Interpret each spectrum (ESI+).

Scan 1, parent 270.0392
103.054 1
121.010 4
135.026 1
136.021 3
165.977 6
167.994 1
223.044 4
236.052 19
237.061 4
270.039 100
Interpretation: No annotation. It comes off at 593 s.

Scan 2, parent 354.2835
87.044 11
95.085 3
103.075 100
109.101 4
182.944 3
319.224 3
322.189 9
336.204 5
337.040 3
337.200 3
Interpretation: Low-mass fragments fit 103.075 C5H11O2+, 87.044 C4H7O2+. It comes off at 591 s.

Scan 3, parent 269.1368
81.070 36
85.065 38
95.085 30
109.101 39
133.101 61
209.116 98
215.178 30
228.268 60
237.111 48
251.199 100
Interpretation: Low-mass fragments fit 133.101 C10H13+, 109.101 C8H13+, 95.085 C7H11+, 85.065 C5H9O+, 81.070 C6H9+. It comes off at 606 s.

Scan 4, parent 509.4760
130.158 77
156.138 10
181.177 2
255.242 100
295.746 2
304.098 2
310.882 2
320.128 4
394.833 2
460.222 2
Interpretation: The ion at 255.242 would be the monomer if this is a proton-bound dimer. Low-mass fragments fit 156.138 C9H18NO+, 130.158 C8H20N+. It comes off at 617 s.

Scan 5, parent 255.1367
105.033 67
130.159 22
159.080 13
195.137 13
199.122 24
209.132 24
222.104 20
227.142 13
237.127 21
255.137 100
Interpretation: Low-mass fragments fit 130.159 C8H20N+. It comes off at 594 s.

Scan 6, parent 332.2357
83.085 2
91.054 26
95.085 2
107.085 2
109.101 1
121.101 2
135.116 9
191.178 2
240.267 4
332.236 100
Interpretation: Low-mass fragments fit 135.116 C10H15+, 121.101 C9H13+, 109.101 C8H13+, 107.085 C8H11+, 95.085 C7H11+, 91.054 C7H7+, 83.085 C6H11+. It comes off at 584 s.

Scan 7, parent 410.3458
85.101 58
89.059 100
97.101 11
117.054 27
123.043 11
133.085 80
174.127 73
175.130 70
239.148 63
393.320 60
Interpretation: Low-mass fragments fit 174.127 C12H16N+, 133.085 C6H13O3+, 123.043 C7H7O2+, 117.054 C5H9O3+, 97.101 C7H13+, 89.059 C4H9O2+, 85.101 C6H13+. It comes off at 620 s.

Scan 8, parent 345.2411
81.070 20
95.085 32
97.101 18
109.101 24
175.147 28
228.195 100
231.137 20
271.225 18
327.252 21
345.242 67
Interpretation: Low-mass fragments fit 109.101 C8H13+, 97.101 C7H13+, 95.085 C7H11+, 81.070 C6H9+. It comes off at 595 s.

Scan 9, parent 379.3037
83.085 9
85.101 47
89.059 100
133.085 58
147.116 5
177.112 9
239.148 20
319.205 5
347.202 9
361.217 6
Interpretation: Low-mass fragments fit 147.116 C11H15+, 133.085 C6H13O3+, 89.059 C4H9O2+, 85.101 C6H13+, 83.085 C6H11+. It comes off at 606 s.

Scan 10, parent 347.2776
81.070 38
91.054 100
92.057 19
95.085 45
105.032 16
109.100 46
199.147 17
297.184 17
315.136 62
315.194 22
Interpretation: Low-mass fragments fit 109.100 C8H13+, 95.085 C7H11+, 91.054 C7H7+, 81.070 C6H9+. It comes off at 598 s.

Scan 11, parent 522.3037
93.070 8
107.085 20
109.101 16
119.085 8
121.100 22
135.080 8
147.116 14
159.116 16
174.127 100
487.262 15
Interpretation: Low-mass fragments fit 174.127 C12H16N+, 159.116 C12H15+, 147.116 C11H15+, 135.080 C9H11O+, 121.100 C9H13+, 119.085 C9H11+, 109.101 C8H13+, 107.085 C8H11+, 93.070 C7H9+. It comes off at 592 s.

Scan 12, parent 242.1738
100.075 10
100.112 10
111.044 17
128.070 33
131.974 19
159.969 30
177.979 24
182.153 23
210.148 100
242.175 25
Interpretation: Low-mass fragments fit 128.070 C6H10NO2+, 111.044 C6H7O2+, 100.112 C6H14N+, 100.075 C5H10NO+. It comes off at 592 s.

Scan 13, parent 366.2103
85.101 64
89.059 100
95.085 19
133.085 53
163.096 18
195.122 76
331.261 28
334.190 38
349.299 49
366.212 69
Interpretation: Low-mass fragments fit 163.096 C7H15O4+, 133.085 C6H13O3+, 95.085 C7H11+, 89.059 C4H9O2+, 85.101 C6H13+. It comes off at 618 s.

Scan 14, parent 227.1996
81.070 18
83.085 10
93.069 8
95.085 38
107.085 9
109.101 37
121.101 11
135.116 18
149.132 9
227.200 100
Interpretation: Low-mass fragments fit 109.101 C8H13+, 95.085 C7H11+, 83.085 C6H11+, 81.070 C6H9+. It comes off at 597 s.

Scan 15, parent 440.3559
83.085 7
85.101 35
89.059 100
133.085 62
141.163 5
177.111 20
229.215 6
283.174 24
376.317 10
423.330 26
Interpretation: Low-mass fragments fit 141.163 C10H21+, 133.085 C6H13O3+, 89.059 C4H9O2+, 85.101 C6H13+, 83.085 C6H11+. It comes off at 608 s.

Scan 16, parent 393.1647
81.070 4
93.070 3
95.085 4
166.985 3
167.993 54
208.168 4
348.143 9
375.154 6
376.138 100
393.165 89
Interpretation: No annotation. It comes off at 601 s.

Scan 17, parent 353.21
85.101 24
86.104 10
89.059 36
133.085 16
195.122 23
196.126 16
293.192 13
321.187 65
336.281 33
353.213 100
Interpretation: Low-mass fragments fit 133.085 C6H13O3+, 89.059 C4H9O2+, 85.101 C6H13+. It comes off at 602 s.

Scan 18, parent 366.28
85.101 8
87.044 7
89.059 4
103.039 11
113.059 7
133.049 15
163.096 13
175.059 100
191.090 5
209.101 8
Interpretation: Low-mass fragments fit 163.096 C7H15O4+, 113.059 C6H9O2+, 103.039 C4H7O3+, 87.044 C4H7O2+, 85.101 C6H13+. It comes off at 608 s.

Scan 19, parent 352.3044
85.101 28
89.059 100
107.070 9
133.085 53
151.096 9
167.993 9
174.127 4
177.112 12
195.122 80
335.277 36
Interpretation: Low-mass fragments fit 151.096 C6H15O4+, 133.085 C6H13O3+, 107.070 C4H11O3+, 89.059 C4H9O2+, 85.101 C6H13+. It comes off at 614 s.

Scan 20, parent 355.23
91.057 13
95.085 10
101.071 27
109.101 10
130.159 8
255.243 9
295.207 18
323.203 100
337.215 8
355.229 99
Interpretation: Low-mass fragments fit 130.159 C8H20N+, 109.101 C8H13+, 101.071 C4H9N2O+, 95.085 C7H11+. It comes off at 615 s.

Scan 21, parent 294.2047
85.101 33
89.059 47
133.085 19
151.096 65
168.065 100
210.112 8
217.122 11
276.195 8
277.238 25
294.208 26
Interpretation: Low-mass fragments fit 168.065 C8H10NO3+, 133.085 C6H13O3+, 89.059 C4H9O2+, 85.101 C6H13+. It comes off at 583 s.

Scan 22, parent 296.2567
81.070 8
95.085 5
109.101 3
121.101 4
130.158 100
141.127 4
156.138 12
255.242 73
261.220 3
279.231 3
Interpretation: Low-mass fragments fit 156.138 C9H18NO+, 130.158 C8H20N+, 95.085 C7H11+, 81.070 C6H9+. It comes off at 615 s.

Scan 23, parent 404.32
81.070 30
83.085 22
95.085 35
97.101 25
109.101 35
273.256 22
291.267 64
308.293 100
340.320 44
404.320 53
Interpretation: Low-mass fragments fit 109.101 C8H13+, 97.101 C7H13+, 95.085 C7H11+, 83.085 C6H11+, 81.070 C6H9+. It comes off at 615 s.

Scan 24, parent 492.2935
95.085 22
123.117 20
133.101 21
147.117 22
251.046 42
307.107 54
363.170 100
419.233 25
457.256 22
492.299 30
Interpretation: Low-mass fragments fit 147.117 C11H15+, 133.101 C10H13+, 123.117 C9H15+, 95.085 C7H11+. It comes off at 591 s.

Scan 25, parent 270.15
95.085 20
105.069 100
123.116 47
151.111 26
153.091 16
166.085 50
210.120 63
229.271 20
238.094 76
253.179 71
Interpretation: Low-mass fragments fit 151.111 C10H15O+, 123.116 C9H15+, 105.069 C8H9+, 95.085 C7H11+. It comes off at 603 s.

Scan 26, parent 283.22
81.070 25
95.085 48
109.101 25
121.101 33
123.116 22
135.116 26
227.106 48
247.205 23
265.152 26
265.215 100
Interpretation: Low-mass fragments fit 135.116 C10H15+, 123.116 C9H15+, 121.101 C9H13+, 109.101 C8H13+, 95.085 C7H11+, 81.070 C6H9+. It comes off at 618 s.

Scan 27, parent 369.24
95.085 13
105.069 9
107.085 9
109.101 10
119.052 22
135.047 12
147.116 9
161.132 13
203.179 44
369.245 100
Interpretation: Low-mass fragments fit 161.132 C12H17+, 147.116 C11H15+, 109.101 C8H13+, 107.085 C8H11+, 105.069 C8H9+, 95.085 C7H11+. It comes off at 601 s.

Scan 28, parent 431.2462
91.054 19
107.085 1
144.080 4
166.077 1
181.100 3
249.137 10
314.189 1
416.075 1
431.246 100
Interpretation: Low-mass fragments fit 144.080 C10H10N+, 91.054 C7H7+. It comes off at 592 s.

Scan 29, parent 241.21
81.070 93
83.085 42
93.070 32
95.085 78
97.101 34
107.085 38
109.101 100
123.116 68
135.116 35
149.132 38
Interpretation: No confident match or formula. It comes off at 616 s.

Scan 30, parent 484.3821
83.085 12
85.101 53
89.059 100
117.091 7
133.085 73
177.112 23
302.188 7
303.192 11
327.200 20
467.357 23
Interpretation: Low-mass fragments fit 133.085 C6H13O3+, 117.091 C6H13O2+, 89.059 C4H9O2+, 85.101 C6H13+, 83.085 C6H11+. It comes off at 602 s.

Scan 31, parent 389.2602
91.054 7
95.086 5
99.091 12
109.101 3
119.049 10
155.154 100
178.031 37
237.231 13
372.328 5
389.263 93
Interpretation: Low-mass fragments fit 155.154 C9H19N2+, 99.091 C5H11N2+, 95.086 C7H11+, 91.054 C7H7+. It comes off at 589 s.

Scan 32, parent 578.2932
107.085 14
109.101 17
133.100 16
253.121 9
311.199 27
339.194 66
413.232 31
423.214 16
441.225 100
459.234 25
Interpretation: Low-mass fragments fit 133.100 C10H13+, 109.101 C8H13+, 107.085 C8H11+. It comes off at 598 s.

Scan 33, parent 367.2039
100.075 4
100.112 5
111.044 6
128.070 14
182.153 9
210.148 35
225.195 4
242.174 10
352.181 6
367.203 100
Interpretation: Low-mass fragments fit 128.070 C6H10NO2+, 111.044 C6H7O2+, 100.112 C6H14N+, 100.075 C5H10NO+. It comes off at 590 s.

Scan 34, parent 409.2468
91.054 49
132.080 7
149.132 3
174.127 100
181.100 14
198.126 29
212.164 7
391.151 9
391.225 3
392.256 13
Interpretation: Low-mass fragments fit 174.127 C12H16N+, 132.080 C9H10N+, 91.054 C7H7+. It comes off at 604 s.

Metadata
Source given for the study: environmental samples
Acquired on: Q Exactive
Study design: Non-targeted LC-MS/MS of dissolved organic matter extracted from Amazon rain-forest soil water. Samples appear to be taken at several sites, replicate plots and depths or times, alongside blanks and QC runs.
Setting: Amazon rain-forest soil
Material: soil dissolved organic matter
Method: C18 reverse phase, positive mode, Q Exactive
Extract: solid phase extraction (PPL), methanol
Title: Soil DOM
